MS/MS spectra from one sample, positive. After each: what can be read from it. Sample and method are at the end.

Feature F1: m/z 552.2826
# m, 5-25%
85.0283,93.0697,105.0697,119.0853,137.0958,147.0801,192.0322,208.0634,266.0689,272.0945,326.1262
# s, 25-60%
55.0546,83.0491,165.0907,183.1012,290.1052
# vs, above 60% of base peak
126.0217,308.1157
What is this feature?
Candidate ion formulas, none certain: C25H46NO10S+ (100% of fragment height). By mass alone: 137.0958 C9H13O+, 119.0853 C9H11+, 105.0697 C8H9+, 93.0697 C7H9+, 85.0283 C4H5O2+, 83.0491 C5H7O+, 55.0546 C4H7+. Elutes at 4.2 min.

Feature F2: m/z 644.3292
# m, 5-25%
55.0546 [C4H7+],79.0543 [C6H7+],83.0491 [C5H7O+],101.0595 [C5H9O2+],104.1067 [C5H14NO+],119.0856 [C9H11+],137.0958 [C9H13O+],147.0804 [C10H11O+],158.1173 [C8H16NO2+],165.0905 [C10H13O2+],183.1012 [C10H15O3+],192.0321,208.0632 [C13H8N2O+•],266.0689 [C16H9N3Na+],290.1051
# s, 25-60%
326.1261 [C19H17N3NaO+]
# vs, above 60% of base peak
126.0217,308.1156 [C19H15N3Na+]
Which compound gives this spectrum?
Best ion formula, uncertain: C35H47N3NaO7+. This ion alone may not settle the call. Elutes at 4.2 min.

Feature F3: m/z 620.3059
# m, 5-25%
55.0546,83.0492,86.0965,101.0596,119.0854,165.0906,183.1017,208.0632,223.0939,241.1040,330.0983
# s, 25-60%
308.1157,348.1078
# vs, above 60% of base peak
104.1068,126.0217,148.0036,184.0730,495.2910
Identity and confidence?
Candidate ion formulas, none certain: C27H51NNaO11S+ (100% of fragment height). By mass alone: 119.0854 C9H11+, 104.1068 C5H14NO+, 101.0596 C5H9O2+, 86.0965 C5H12N+, 83.0492 C5H7O+, 55.0546 C4H7+. Elutes at 4.4 min.

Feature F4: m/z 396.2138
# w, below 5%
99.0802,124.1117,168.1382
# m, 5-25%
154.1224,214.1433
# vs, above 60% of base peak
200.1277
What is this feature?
Candidate ion formulas, none certain: C17H35NO7P+ (100% of fragment height). If C17H35NO7P+: fragments: 214.1433 C11H20NO3+, 200.1277 C10H18NO3+, 154.1224 C9H16NO+. Elutes at 4.3 min.

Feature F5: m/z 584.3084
# m, 5-25%
55.0547 [C4H7+],83.0493 [C5H7O+],101.0597 [C5H9O2+],107.0854 [C8H11+],119.0854 [C9H11+],149.0959 [C10H13O+],165.0907 [C10H13O2+],183.1011 [C10H15O3+],192.0323 [C6H10NO4S+],208.0636 [C7H14NO4S+],250.0745 [C9H16NO5S+],290.1050 [C12H20NO5S+],310.1318 [C12H24NO6S+],326.1265 [C12H24NO7S+]
# s, 25-60%
85.0648 [C5H9O+],292.1207 [C12H22NO5S+],308.1159 [C12H22NO6S+]
# vs, above 60% of base peak
126.0218 [C2H8NO3S+]
Annotation?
Best ion formula, uncertain: C26H50NO11S+. This ion alone may not settle the call. Elutes at 4.2 min.

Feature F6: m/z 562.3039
# m, 5-25%
55.0546 [C4H7+],83.0492 [C5H7O+],107.0854 [C8H11+],119.0852 [C9H11+],147.0802 [C10H11O+],149.0959 [C10H13O+],165.0907 [C10H13O2+],183.1012 [C10H15O3+],192.0322 [C6H10NO4S+],274.1106 [C12H20NO4S+],288.0890 [C12H18NO5S+],290.1058 [C12H20NO5S+],292.1205 [C12H22NO5S+],310.1317 [C12H24NO6S+],326.1267 [C12H24NO7S+]
# s, 25-60%
250.0740 [C9H16NO5S+],308.1159 [C12H22NO6S+]
# vs, above 60% of base peak
126.0217 [C2H8NO3S+]
Identity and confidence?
Best ion formula, uncertain: C27H48NO9S+. Elutes at 4.2 min.

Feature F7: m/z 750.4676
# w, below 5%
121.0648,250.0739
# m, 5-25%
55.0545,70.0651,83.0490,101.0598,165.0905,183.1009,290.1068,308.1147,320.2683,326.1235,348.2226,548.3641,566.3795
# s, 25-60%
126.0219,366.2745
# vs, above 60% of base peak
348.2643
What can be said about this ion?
By mass alone: 101.0598 C5H9O2+, 83.0490 C5H7O+, 70.0651 C4H8N+, 55.0545 C4H7+. Elutes at 4.2 min.

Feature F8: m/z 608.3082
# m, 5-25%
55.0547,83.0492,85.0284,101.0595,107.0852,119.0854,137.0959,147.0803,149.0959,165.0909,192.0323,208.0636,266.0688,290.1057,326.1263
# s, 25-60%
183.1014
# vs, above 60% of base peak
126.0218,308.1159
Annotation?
By mass alone: 149.0959 C10H13O+, 137.0959 C9H13O+, 119.0854 C9H11+, 107.0852 C8H11+, 101.0595 C5H9O2+, 85.0284 C4H5O2+, 83.0492 C5H7O+, 55.0547 C4H7+. Elutes at 4.2 min.

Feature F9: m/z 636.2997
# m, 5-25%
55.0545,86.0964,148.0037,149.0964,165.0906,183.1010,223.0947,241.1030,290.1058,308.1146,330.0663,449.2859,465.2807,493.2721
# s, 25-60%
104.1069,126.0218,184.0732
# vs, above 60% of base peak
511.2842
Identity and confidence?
By mass alone: 149.0964 C10H13O+, 104.1069 C5H14NO+, 86.0964 C5H12N+, 55.0545 C4H7+. Elutes at 4.3 min.

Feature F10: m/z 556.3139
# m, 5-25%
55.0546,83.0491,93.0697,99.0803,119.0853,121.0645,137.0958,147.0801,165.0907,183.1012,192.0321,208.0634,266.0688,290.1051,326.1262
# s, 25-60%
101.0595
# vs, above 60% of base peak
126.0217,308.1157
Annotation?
Candidate ion formulas, none certain: C25H50NO10S+ (100% of fragment height). By mass alone: 137.0958 C9H13O+, 121.0645 C8H9O+, 119.0853 C9H11+, 101.0595 C5H9O2+, 99.0803 C6H11O+, 93.0697 C7H9+, 83.0491 C5H7O+, 55.0546 C4H7+. Elutes at 4.3 min.

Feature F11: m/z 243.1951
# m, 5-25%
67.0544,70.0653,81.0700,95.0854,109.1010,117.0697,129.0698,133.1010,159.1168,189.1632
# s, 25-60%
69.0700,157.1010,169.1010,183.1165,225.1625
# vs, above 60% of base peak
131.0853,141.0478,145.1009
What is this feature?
Losses from the precursor: 3 H2O to 189.1632. By mass alone: 109.1010 C8H13+, 95.0854 C7H11+, 81.0700 C6H9+, 69.0700 C5H9+, 67.0544 C5H7+. Elutes at 4.1 min.

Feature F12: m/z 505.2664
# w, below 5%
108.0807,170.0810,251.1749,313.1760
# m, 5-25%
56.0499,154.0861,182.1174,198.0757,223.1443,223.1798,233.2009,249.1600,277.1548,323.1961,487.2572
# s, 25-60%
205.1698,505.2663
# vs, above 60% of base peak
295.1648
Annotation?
Candidate ion formulas, none certain: C23H42N2O8P+ (100% of fragment height); C28H38N2NaO5+ (100% of fragment height). The first would be C23H41N2O8P as [M+H]+. If C23H42N2O8P+: peaks explained: 487.2572 C23H40N2O7P+, 323.1961 C17H27N2O4+, 295.1648 C15H23N2O4+, 277.1548 C15H21N2O3+, 251.1749 C14H23N2O2+, 249.1600 C14H21N2O2+, 233.2009 C15H25N2+, 223.1798 C13H23N2O+, 223.1443 C12H19N2O2+, 205.1698 C13H21N2+, 198.0757 C9H12NO4+, 182.1174 C10H16NO2+, 154.0861 C8H12NO2+, 56.0499 C3H6N+. Elutes at 4.4 min.

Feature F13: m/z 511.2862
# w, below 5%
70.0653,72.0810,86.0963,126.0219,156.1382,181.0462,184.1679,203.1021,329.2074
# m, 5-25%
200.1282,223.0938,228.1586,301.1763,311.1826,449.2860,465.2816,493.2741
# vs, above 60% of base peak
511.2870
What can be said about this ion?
Losses from the precursor: CH2O2 to 465.2816. By mass alone: 156.1382 C9H18NO+, 86.0963 C5H12N+, 72.0810 C4H10N+, 70.0653 C4H8N+. Elutes at 4.3 min.

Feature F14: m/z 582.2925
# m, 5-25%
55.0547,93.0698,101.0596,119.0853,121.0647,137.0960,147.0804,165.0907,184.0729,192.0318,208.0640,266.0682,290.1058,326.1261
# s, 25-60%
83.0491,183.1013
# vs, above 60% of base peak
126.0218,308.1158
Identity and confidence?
By mass alone: 137.0960 C9H13O+, 121.0647 C8H9O+, 119.0853 C9H11+, 101.0596 C5H9O2+, 93.0698 C7H9+, 83.0491 C5H7O+, 55.0547 C4H7+. Elutes at 4.2 min.

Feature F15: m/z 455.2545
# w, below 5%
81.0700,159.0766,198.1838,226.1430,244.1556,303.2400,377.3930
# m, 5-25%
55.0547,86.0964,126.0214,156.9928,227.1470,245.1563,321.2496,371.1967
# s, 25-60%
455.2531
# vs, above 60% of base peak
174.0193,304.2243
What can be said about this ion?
By mass alone: 86.0964 C5H12N+, 55.0547 C4H7+. Elutes at 4.2 min.

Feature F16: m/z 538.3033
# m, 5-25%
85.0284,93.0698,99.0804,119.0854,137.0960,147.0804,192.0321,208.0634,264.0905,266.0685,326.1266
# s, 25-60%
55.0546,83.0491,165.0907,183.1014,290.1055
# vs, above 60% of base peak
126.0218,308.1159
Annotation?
Candidate ion formulas, none certain: C25H48NO9S+ (100% of fragment height). The first would be C25H47NO9S as [M+H]+. If C25H48NO9S+: peaks explained: 326.1266 C12H24NO7S+, 308.1159 C12H22NO6S+, 290.1055 C12H20NO5S+, 266.0685 C9H16NO6S+, 264.0905 C10H18NO5S+, 208.0634 C7H14NO4S+, 192.0321 C6H10NO4S+, 183.1014 C10H15O3+, 165.0907 C10H13O2+, 147.0804 C10H11O+, 137.0960 C9H13O+, 126.0218 C2H8NO3S+, 119.0854 C9H11+, 99.0804 C6H11O+, 93.0698 C7H9+, 85.0284 C4H5O2+, 83.0491 C5H7O+, 55.0546 C4H7+. Elutes at 4.4 min.

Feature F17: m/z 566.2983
# m, 5-25%
55.0547 [C4H7+],85.0284 [C4H5O2+],93.0698 [C7H9+],119.0853 [C9H11+],121.0645 [C8H9O+],137.0959 [C9H13O+],147.0802 [C10H11O+],192.0322 [C6H10NO4S+],208.0634 [C7H14NO4S+],272.0947 [C12H18NO4S+],326.1261 [C12H24NO7S+],530.2772 [C26H44NO8S+ (loss of 2 H2O)]
# s, 25-60%
83.0491 [C5H7O+],165.0907 [C10H13O2+],183.1013 [C10H15O3+],290.1052 [C12H20NO5S+],308.1157 [C12H22NO6S+]
# vs, above 60% of base peak
126.0217 [C2H8NO3S+]
Which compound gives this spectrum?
Best ion formula, uncertain: C26H48NO10S+. Elutes at 4.3 min.

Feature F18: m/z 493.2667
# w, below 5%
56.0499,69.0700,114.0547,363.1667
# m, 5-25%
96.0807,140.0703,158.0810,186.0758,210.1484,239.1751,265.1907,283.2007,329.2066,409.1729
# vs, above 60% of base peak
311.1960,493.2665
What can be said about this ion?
Candidate ion formulas, none certain: C27H38N2NaO5+ (100% of fragment height). By mass alone: 158.0810 C7H12NO3+, 140.0703 C7H10NO2+, 96.0807 C6H10N+. Elutes at 4.2 min.

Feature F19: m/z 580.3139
# m, 5-25%
55.0546 [C4H7+],83.0492 [C5H7O+],93.0698 [C7H9+],107.0853 [C8H11+],119.0854 [C9H11+],121.1011,147.0803 [C10H11O+],165.0908 [C10H13O2+],192.0322,290.1054 [C18H14N2O2+•],292.1211 [C18H16N2O2+•],310.1319 [C18H18N2O3+•],326.1267
# s, 25-60%
149.0959 [C10H13O+],183.1013 [C10H15O3+],250.0740 [C15H10N2O2+•],308.1158 [C18H16N2O3+•]
# vs, above 60% of base peak
126.0218
What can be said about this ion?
Best ion formula, uncertain: C31H42N5O6+. This ion alone may not settle the call. Elutes at 4.4 min.

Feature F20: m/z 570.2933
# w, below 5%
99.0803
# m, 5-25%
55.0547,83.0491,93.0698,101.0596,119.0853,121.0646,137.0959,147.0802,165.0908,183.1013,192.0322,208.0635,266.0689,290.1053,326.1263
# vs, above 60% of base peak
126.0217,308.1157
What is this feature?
By mass alone: 137.0959 C9H13O+, 121.0646 C8H9O+, 119.0853 C9H11+, 101.0596 C5H9O2+, 93.0698 C7H9+, 83.0491 C5H7O+, 55.0547 C4H7+. Elutes at 4.2 min.

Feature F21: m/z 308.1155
# w, below 5%
79.0543 [C6H7+]
# m, 5-25%
85.0284 [C4H5O2+],93.0698 [C7H9+],97.0646 [C6H9O+],119.0854 [C9H11+],121.0645 [C8H9O+],137.0957 [C9H13O+],147.0802 [C10H11O+],165.0907 [C10H13O2+],183.1012 [C10H15O3+],192.0321 [C6H10NO4S+],208.0635 [C7H14NO4S+],220.0638 [C8H14NO4S+ (loss of C4H8O2)]
# s, 25-60%
55.0547 [C4H7+],83.0491 [C5H7O+],101.0596 [C5H9O2+],308.1158 [C12H22NO6S+ (precursor)]
# vs, above 60% of base peak
126.0217 [C2H8NO3S+]
Best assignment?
Best ion formula, uncertain: C12H22NO6S+. Elutes at 4.3 min.

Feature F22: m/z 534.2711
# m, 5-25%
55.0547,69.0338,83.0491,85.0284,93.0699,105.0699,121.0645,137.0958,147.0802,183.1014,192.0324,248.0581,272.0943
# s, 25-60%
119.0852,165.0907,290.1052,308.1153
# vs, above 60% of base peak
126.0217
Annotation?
Candidate ion formulas, none certain: C25H44NO9S+ (100% of fragment height). By mass alone: 137.0958 C9H13O+, 121.0645 C8H9O+, 119.0852 C9H11+, 105.0699 C8H9+, 93.0699 C7H9+, 85.0284 C4H5O2+, 83.0491 C5H7O+, 69.0338 C4H5O+, 55.0547 C4H7+. Elutes at 4.3 min.

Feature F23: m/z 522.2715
# m, 5-25%
55.0546 [C4H7+],79.0543 [C6H7+],93.0697 [C7H9+],121.1009,123.0803 [C8H11O+],131.0853 [C10H11+],141.0908 [C8H13O2+],167.1063 [C10H15O2+],183.1013 [C10H15O3+],248.0946 [C10H18NO4S+],274.1102 [C12H20NO4S+],308.1157 [C12H22NO6S+]
# s, 25-60%
107.0853 [C8H11+],149.0959 [C10H13O+],250.0740 [C9H16NO5S+],292.1208 [C12H22NO5S+],310.1313 [C12H24NO6S+]
# vs, above 60% of base peak
126.0217 [C2H8NO3S+]
Identity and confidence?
Best ion formula, uncertain: C24H44NO9S+. Elutes at 4.2 min.

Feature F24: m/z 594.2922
# m, 5-25%
85.0284 [C4H5O2+],99.0805 [C6H11O+],101.0597 [C5H9O2+],119.0855 [C9H11+],137.0958 [C9H13O+],147.0804 [C10H11O+],165.0907 [C10H13O2+],192.0323 [C6H10NO4S+],208.0638 [C7H14NO4S+],266.0686 [C9H16NO6S+],269.1737 [C15H25O4+],326.1259 [C12H24NO7S+]
# s, 25-60%
55.0547 [C4H7+],83.0491 [C5H7O+],183.1013 [C10H15O3+],290.1054 [C12H20NO5S+]
# vs, above 60% of base peak
126.0217 [C2H8NO3S+],308.1157 [C12H22NO6S+]
What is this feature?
Best ion formula, uncertain: C27H48NO11S+. Elutes at 4.2 min.

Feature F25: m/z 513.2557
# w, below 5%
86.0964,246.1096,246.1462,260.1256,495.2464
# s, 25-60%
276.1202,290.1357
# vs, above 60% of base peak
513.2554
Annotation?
Candidate ion formulas, none certain: C23H37N4O9+ (90% of fragment height); C26H38N2NaO7+ (90% of fragment height). Elutes at 4.3 min.

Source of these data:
Source given for the study: environmental samples
MS platform: Q Exactive
Sample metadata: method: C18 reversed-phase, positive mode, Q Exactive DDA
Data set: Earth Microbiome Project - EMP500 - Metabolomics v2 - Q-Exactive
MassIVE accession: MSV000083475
